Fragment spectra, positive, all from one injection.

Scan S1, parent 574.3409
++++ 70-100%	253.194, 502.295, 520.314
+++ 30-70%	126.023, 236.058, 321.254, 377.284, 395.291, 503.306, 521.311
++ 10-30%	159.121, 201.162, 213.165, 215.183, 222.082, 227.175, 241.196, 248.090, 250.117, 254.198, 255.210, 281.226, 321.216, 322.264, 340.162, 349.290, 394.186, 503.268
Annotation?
The ion is C29H52NO8S+. (p = 1.00). RT = 264 s.
Fragment ions: m/z 521.311 C26H49O8S+; m/z 503.268 C25H43O8S+; m/z 502.295 C29H44NO4S+; m/z 395.291 C27H39O2+; m/z 394.186 C17H32NO7S+; m/z 281.226 C21H29+; m/z 255.210 C19H27+; m/z 253.194 C19H25+; m/z 248.090 C13H14NO4+; m/z 236.058 C8H14NO5S+; m/z 215.183 C13H27S+; m/z 213.165 C16H21+; m/z 201.162 C15H21+; m/z 159.121 C9H19S+; m/z 126.023 C2H8NO3S+

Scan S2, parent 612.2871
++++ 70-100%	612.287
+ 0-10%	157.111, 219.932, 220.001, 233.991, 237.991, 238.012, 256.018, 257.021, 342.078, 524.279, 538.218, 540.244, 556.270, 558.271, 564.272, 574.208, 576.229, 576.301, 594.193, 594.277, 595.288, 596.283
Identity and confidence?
Tentative composition C32H44NaO10+. The selected precursor is its M+1 isotope peak. (p = 0.73). RT = 266 s

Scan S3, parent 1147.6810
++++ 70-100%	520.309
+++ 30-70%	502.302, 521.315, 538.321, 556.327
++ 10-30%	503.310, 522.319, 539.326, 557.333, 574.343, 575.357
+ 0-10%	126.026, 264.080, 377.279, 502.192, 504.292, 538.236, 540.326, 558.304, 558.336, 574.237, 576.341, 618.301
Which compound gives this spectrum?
The ion is C58H103N2O16S2+. Much of the strong signal is not assigned to this ion. RT = 267 s

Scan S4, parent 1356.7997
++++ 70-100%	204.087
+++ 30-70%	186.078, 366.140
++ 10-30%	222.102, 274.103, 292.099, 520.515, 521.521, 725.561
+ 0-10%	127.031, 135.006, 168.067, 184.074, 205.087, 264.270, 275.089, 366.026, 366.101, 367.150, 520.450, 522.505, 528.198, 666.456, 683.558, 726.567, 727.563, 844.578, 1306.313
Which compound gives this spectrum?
[M+H]+ of C65H117N3O26; a weak lead is CCCCCCCCCCCCCC=CC(O)C(COC1OC(CO)C(OC2OC(CO)C(OC3OC(COC4(C(=O)O)CC(O)C(NC(C)=O)C(C(O)C(O)CO)O4)C(O)C(O)C3NC(C)=O)C(O)C2O)C(O)C1O)NC(=O)CCCCCCCCCCCCCCC or something close to it. (p = 0.50). RT = 461 s.
Possible structures for C65H117N3O26 [M+H]+ (probability): GM2 d18:0/16:1, CCCCCCC=CCCCCCCCC(=O)NC(COC1OC(CO)C(OC2OC(CO)C(OC3OC(CO)C(O)C(O)C3NC(C)=O)C(OC3(C(=O)O)CC(O)C(NC(C)=O)C(C(O)C(O)CO)O3)C2O)C(O)C1O)C(O)CCCCCCCCCCCCCCC: 0.26; GM2 d18:1/16:0, CCCCCCCCCCCCCC=CC(O)C(COC1OC(CO)C(OC2OC(CO)C(OC3OC(CO)C(O)C(O)C3NC(C)=O)C(OC3(C(=O)O)CC(O)C(NC(C)=O)C(C(O)C(O)CO)O3)C2O)C(O)C1O)NC(=O)CCCCCCCCCCCCCCC: 0.23; GM2 d20:0/14:1, CCCCC=CCCCCCCCC(=O)NC(COC1OC(CO)C(OC2OC(CO)C(OC3OC(CO)C(O)C(O)C3NC(C)=O)C(OC3(C(=O)O)CC(O)C(NC(C)=O)C(C(O)C(O)CO)O3)C2O)C(O)C1O)C(O)CCCCCCCCCCCCCCCCC: 0.09; CCCCCCCCCCCCCC=CC(O)C(COC1OC(CO)C(OC2OC(CO)C(OC3OC(COC4(C(=O)O)CC(O)C(NC(C)=O)C(C(O)C(O)CO)O4)C(O)C(O)C3NC(C)=O)C(O)C2O)C(O)C1O)NC(=O)CCCCCCCCCCCCCCC: 0.04; something else: 0.38
Fragment ions: m/z 366.140 C14H24NO10+; m/z 274.103 C10H16N3O6+; m/z 264.270 C18H34N+; m/z 222.102 C14H12N3+; m/z 204.087 C8H14NO5+; m/z 184.074 C12H10NO+

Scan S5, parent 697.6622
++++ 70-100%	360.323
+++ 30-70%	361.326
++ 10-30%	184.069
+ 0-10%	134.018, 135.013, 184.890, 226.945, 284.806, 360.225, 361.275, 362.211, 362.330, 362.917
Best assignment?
The ion is C44H86N2NaO2+. This scan alone may not settle the call. (p = 0.95). RT = 497 s

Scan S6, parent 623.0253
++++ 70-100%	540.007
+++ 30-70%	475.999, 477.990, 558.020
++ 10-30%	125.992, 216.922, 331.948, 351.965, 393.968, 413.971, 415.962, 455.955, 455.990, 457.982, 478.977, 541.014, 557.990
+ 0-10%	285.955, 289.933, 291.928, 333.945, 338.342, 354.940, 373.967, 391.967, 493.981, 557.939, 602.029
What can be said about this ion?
Likely inorganic or metal-containing ion. This scan alone may not settle the call. (p = 0.78). RT = 513 s

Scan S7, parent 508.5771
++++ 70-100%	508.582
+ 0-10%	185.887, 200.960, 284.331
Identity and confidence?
The ion is C35H74N+. This scan alone may not settle the call. RT = 514 s

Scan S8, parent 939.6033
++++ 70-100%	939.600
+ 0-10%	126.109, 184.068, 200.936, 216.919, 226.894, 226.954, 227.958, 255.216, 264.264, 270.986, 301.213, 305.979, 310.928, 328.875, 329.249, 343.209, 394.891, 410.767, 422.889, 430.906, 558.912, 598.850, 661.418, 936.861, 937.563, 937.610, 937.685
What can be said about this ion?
Tentative composition C56H84NaO10+. This ion alone may not settle the call. RT = 516 s

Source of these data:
Mass spectrometer: maXis
Sample metadata: run type: blank; method: positive mode LC-MS/MS, maXis
Data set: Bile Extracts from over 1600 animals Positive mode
